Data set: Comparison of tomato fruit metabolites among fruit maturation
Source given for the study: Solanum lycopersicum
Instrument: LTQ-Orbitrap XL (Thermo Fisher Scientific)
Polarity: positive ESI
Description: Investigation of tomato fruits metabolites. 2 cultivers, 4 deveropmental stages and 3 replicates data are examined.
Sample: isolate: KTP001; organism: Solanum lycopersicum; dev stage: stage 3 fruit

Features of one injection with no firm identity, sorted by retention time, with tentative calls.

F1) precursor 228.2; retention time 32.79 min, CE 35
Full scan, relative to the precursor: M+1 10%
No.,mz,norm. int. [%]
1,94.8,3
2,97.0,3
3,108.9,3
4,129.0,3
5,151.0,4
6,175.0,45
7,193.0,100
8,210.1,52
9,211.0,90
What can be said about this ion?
Best ion formula, uncertain: C13H26NO2+. This spectrum alone may not be enough to confirm it.

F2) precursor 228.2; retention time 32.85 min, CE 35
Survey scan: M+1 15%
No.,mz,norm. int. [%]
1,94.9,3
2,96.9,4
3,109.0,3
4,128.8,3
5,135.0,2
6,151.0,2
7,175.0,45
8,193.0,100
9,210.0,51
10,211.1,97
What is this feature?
Best ion formula, uncertain: C13H26NO2+. This spectrum alone may not be enough to confirm it.

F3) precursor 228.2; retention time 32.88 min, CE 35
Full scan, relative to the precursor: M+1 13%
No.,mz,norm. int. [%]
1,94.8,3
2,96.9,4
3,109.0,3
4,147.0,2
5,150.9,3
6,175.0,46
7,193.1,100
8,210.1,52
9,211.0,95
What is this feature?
Best ion formula, uncertain: C13H26NO2+. This spectrum alone may not be enough to confirm it.

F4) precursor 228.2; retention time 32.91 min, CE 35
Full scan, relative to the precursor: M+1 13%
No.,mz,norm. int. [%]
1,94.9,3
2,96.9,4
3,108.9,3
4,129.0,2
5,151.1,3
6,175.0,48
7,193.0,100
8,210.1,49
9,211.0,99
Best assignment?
Best ion formula, uncertain: C13H26NO2+. This spectrum alone may not be enough to confirm it.

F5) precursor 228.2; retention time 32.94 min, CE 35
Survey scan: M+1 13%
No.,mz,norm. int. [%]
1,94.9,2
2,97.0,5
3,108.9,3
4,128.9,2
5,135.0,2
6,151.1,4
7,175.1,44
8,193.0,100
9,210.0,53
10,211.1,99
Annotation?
Best ion formula, uncertain: C13H26NO2+. This spectrum alone may not be enough to confirm it.

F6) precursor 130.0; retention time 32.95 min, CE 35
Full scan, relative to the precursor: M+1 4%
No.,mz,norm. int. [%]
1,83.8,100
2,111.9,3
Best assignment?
Best ion formula, uncertain: C5H8NO3+. This spectrum alone may not be enough to confirm it.

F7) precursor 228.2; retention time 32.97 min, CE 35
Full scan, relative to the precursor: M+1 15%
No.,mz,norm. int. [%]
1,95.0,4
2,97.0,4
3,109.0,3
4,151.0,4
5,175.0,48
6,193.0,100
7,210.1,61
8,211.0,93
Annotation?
Best ion formula, uncertain: C13H26NO2+. This spectrum alone may not be enough to confirm it.

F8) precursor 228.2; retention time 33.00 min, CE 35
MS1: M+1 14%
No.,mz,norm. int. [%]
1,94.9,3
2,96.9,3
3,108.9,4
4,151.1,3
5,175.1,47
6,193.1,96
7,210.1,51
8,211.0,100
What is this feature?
Best ion formula, uncertain: C13H26NO2+. This spectrum alone may not be enough to confirm it.

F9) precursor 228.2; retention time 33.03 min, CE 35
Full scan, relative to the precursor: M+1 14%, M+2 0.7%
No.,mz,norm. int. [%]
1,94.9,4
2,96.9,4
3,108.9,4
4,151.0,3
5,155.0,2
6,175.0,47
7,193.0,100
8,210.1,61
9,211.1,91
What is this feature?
Best ion formula, uncertain: C13H26NO2+. This spectrum alone may not be enough to confirm it.

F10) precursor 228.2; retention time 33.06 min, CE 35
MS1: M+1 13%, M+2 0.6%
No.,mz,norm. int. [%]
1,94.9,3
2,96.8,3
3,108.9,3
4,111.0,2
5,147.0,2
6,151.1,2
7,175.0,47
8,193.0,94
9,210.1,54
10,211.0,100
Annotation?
Best ion formula, uncertain: C13H26NO2+. This spectrum alone may not be enough to confirm it.

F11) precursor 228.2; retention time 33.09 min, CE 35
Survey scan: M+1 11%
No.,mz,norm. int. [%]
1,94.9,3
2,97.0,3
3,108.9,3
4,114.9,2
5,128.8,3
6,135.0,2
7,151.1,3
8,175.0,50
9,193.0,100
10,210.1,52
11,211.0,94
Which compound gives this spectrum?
Best ion formula, uncertain: C13H26NO2+. This spectrum alone may not be enough to confirm it.

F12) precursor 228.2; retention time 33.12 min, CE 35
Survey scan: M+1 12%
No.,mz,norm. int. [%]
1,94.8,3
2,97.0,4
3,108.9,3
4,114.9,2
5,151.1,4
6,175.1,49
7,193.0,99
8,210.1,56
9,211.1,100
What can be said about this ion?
Best ion formula, uncertain: C13H26NO2+. This spectrum alone may not be enough to confirm it.

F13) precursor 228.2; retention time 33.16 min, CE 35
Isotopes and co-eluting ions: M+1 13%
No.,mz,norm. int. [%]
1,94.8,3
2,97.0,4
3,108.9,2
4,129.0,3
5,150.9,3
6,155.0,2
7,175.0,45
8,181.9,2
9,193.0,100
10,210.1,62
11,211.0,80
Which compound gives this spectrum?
Best ion formula, uncertain: C13H26NO2+. This spectrum alone may not be enough to confirm it.

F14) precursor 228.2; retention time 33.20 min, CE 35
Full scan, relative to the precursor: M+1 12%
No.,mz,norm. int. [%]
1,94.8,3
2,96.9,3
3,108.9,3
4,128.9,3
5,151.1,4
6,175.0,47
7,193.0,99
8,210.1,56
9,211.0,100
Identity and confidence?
Best ion formula, uncertain: C13H26NO2+. This spectrum alone may not be enough to confirm it.

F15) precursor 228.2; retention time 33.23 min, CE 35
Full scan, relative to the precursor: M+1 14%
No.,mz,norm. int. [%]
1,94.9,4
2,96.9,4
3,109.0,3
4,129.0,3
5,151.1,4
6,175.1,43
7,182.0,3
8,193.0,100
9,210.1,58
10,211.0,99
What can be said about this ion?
Best ion formula, uncertain: C13H26NO2+. This spectrum alone may not be enough to confirm it.
